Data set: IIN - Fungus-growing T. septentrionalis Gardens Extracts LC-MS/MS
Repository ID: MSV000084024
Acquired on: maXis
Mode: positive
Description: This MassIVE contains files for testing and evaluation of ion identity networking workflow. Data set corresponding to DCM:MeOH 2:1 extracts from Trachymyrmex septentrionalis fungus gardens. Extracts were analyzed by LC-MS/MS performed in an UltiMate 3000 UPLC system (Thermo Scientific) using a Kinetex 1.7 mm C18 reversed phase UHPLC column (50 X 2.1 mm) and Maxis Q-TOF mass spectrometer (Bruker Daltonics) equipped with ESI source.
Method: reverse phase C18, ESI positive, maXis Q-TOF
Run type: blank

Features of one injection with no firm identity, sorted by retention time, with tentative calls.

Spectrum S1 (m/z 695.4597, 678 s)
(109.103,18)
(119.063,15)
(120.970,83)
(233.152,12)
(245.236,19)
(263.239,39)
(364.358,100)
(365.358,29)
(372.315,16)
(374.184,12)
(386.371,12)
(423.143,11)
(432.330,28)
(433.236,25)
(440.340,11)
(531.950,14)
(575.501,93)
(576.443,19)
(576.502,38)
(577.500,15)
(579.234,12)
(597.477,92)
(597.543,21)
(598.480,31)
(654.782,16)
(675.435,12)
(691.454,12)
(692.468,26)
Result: Best ion formula, uncertain: C37H69NaO8P+.

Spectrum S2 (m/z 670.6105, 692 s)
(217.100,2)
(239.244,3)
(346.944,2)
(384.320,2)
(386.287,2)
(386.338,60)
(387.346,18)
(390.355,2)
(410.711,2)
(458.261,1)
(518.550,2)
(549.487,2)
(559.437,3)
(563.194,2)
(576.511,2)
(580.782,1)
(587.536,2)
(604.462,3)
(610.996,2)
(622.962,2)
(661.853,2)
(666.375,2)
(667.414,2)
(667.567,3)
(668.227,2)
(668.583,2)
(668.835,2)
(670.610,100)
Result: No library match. Candidate ion formulas, none certain: C39H80N3O5+ (54% of fragment height).

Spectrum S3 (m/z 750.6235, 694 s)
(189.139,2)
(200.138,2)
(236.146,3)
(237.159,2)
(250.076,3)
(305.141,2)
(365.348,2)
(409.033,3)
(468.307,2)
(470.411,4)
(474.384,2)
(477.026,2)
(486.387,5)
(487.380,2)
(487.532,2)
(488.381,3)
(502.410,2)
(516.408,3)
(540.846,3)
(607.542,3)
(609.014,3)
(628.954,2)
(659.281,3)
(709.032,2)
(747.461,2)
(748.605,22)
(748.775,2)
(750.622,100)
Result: Best ion formula, uncertain: C45H84NO7+.
